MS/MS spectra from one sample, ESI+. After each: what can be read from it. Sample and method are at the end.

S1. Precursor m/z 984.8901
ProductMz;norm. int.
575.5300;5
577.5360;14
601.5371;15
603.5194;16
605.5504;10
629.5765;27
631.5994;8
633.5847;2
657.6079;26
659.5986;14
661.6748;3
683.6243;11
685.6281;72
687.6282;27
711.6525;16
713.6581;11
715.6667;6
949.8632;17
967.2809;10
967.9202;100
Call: Composition C63H118NO6+; not identified further. Elutes at 73.5 min.

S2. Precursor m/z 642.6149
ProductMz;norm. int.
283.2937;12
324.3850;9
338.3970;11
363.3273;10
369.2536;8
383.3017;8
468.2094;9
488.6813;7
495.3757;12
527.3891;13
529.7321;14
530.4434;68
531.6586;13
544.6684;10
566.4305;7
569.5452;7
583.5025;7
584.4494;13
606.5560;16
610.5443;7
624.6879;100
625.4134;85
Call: Best ion formula, uncertain: C43H80NO2+. Elutes at 74.2 min.

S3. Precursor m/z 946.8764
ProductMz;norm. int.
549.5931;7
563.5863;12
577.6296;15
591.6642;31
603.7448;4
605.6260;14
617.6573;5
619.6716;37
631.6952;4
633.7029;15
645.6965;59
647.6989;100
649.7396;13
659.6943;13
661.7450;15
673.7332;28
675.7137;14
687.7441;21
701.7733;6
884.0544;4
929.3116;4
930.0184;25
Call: Best ion formula, uncertain: C60H116NO6+. Elutes at 73.7 min.

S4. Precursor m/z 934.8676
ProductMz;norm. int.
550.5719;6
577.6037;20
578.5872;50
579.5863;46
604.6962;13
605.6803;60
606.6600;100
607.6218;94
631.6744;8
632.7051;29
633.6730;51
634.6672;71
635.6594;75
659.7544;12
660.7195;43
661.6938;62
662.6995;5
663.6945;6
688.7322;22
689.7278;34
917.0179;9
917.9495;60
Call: Best ion formula, uncertain: C59H114NO6+. What was isolated is the M+2 isotope of that ion. Elutes at 73.4 min.

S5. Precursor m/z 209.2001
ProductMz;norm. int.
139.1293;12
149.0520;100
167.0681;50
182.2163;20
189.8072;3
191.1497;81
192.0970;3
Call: Composition C13H25N2+; not identified further. A better scan would help confirm this. Some main peaks are unassigned, so the spectrum may be mixed. Elutes at 74.2 min.

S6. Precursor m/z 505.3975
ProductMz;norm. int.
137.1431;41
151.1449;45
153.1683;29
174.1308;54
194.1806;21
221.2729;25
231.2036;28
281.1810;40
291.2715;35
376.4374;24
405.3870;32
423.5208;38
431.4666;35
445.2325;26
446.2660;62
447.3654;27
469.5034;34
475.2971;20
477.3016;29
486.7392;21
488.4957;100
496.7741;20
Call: Best ion formula, uncertain: C30H53N2O4+. A better scan would help confirm this. Elutes at 73.6 min.

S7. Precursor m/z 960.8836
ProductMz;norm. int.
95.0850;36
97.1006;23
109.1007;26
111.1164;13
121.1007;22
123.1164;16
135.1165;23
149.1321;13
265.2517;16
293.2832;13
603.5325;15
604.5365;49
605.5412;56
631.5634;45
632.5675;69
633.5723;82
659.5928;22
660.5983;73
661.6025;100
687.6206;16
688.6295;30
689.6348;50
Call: Composition C61H116NO6+; not identified further. What was isolated is the M+2 isotope of that ion. Elutes at 73.4 min.

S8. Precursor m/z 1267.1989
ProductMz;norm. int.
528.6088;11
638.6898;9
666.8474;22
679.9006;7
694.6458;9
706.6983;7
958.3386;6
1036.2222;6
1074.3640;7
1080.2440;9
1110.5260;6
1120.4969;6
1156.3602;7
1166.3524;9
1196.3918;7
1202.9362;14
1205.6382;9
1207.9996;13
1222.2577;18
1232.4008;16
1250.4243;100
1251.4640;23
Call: Best ion formula, uncertain: C86H156NO4+. Another ion of the same compound would help confirm this. Some main peaks are unassigned, so the spectrum may be mixed. Elutes at 74.2 min.

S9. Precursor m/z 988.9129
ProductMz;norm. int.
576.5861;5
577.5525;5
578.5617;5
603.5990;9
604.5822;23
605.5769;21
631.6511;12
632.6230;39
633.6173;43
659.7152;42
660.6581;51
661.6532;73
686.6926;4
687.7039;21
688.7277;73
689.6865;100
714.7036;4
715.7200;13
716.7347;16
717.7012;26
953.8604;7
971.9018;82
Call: Best ion formula, uncertain: C63H120NO6+. What was isolated is the M+2 isotope of that ion. Elutes at 74.0 min.

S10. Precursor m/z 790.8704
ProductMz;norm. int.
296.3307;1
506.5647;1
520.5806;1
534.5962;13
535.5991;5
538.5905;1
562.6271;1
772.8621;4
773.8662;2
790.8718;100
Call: Tentatively N,N-dioctadecyloctadecan-1-amine oxide, CCCCCCCCCCCCCCCCCC[N+]([O-])(CCCCCCCCCCCCCCCCCC)CCCCCCCCCCCCCCCCCC or a related isomer (C54H111NO, [M+H]+). Estimated probability 0.60. Elutes at 73.5 min.
Candidates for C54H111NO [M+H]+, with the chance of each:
  N,N-dioctadecyloctadecan-1-amine oxide, CCCCCCCCCCCCCCCCCC[N+]([O-])(CCCCCCCCCCCCCCCCCC)CCCCCCCCCCCCCCCCCC, p=60%
  other, p=40%
Fragment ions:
  m/z 790.8718 C54H112NO+ precursor
  m/z 772.8621 C54H110N+ (loss of H2O)
  m/z 562.6271 C39H80N+
  m/z 538.5905 C36H76NO+
  m/z 534.5962 C37H76N+
  m/z 520.5806 C36H74N+
  m/z 506.5647 C35H72N+
  m/z 296.3307 C20H42N+

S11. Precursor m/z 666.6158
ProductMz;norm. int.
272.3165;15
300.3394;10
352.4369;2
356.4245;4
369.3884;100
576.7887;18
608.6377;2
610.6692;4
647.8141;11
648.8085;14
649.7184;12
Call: Best ion formula, uncertain: C45H80NO2+. A better scan would help confirm this. Elutes at 73.2 min.

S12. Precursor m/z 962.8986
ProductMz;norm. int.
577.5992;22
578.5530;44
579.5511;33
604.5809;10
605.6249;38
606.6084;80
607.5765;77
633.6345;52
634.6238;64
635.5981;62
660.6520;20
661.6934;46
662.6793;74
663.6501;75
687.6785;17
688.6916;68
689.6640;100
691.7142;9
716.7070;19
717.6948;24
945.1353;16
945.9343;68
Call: Best ion formula, uncertain: C61H118NO6+. What was isolated is the M+2 isotope of that ion. Elutes at 74.0 min.

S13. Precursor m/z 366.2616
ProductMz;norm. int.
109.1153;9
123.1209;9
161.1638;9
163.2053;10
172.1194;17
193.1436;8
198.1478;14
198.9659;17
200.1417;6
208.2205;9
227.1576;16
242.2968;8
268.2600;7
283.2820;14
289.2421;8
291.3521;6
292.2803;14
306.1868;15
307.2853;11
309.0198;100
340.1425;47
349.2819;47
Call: Best ion formula, uncertain: C21H36NO4+. A better scan would help confirm this. Elutes at 74.1 min.

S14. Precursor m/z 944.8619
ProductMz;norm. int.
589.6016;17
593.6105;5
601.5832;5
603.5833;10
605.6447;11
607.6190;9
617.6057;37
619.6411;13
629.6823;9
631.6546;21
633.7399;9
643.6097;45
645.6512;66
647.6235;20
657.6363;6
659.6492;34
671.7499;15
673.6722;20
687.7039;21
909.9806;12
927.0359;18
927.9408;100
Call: Best ion formula, uncertain: C60H114NO6+. Elutes at 73.3 min.

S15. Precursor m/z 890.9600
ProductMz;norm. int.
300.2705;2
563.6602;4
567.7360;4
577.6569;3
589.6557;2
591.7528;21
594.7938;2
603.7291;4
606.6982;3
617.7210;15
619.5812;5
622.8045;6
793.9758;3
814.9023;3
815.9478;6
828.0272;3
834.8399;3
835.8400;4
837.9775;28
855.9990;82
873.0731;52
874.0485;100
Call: Best ion formula, uncertain: C60H124NO2+. A better scan would help confirm this. Some main peaks are unassigned, so the spectrum may be mixed. Elutes at 73.8 min.

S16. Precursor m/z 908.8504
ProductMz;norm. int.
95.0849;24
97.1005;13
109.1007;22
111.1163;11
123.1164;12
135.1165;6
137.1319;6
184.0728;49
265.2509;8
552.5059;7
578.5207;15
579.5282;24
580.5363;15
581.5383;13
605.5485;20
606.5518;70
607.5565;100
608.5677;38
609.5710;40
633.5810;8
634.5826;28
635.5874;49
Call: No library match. No confident formula. Fragments with one fitting formula: 137.1319 C10H17+, 135.1165 C10H15+, 123.1164 C9H15+, 111.1163 C8H15+, 109.1007 C8H13+, 97.1005 C7H13+, 95.0849 C7H11+. Elutes at 73.5 min.

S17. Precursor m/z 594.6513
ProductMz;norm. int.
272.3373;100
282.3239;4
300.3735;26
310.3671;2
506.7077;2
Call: Composition C40H84NO+; not identified further. A better scan would help confirm this. Some main peaks are unassigned, so the spectrum may be mixed. Elutes at 74.1 min.

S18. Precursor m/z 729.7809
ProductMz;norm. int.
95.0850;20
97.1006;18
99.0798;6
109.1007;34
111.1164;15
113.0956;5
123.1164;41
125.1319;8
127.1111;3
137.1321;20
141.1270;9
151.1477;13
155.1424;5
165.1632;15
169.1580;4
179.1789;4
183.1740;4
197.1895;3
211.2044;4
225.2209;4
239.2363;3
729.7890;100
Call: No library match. Candidate ion formulas, none certain: C51H101O+ (score 0.88, explains 100%). If right, neutral C51H100O, [M+H]+. Under C51H101O+: fragment formulas: 239.2363 C16H31O+, 225.2209 C15H29O+, 211.2044 C14H27O+, 197.1895 C13H25O+, 183.1740 C12H23O+, 179.1789 C13H23+, 169.1580 C11H21O+, 165.1632 C12H21+, 155.1424 C10H19O+, 151.1477 C11H19+, 141.1270 C9H17O+, 137.1321 C10H17+, 127.1111 C8H15O+, 125.1319 C9H17+, 123.1164 C9H15+, 113.0956 C7H13O+, 111.1164 C8H15+, 109.1007 C8H13+, 99.0798 C6H11O+, 97.1006 C7H13+, 95.0850 C7H11+. Elutes at 73.5 min.

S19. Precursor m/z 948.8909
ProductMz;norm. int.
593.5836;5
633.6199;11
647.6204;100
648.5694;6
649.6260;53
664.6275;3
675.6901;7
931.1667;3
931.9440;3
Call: Composition C60H118NO6+; not identified further. A better scan would help confirm this. Estimated probability 0.95. Elutes at 73.8 min.
Fragment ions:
  m/z 593.5836 C39H77O3+

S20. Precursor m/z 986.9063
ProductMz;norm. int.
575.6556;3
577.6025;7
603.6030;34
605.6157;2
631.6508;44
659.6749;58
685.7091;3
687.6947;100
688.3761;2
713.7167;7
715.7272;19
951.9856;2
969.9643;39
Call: Best ion formula, uncertain: C63H120NO6+. Elutes at 73.8 min.

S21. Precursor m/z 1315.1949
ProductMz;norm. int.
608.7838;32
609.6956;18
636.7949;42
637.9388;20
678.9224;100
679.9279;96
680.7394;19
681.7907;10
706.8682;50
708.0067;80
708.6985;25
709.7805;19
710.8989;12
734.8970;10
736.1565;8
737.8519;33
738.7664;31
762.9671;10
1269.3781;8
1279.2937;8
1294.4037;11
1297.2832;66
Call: Best ion formula, uncertain: C90H156NO4+. Another ion of the same compound would help confirm this. Some main peaks are unassigned, so the spectrum may be mixed. Elutes at 73.4 min.

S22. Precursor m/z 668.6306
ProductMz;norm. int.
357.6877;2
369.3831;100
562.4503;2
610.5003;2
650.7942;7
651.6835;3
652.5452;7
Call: Best ion formula, uncertain: C45H82NO2+. A better scan would help confirm this. Some main peaks are unassigned, so the spectrum may be mixed. Elutes at 73.9 min.

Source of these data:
Organism: Homo sapiens
Mass spectrometer: LTQ Orbitrap Velos
Time: 0 h
Material: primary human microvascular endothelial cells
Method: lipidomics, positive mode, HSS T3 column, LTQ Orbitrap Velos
Treatment: icMERS-CoV infection
Extract: MPLEx chloroform phase (lipids)
Data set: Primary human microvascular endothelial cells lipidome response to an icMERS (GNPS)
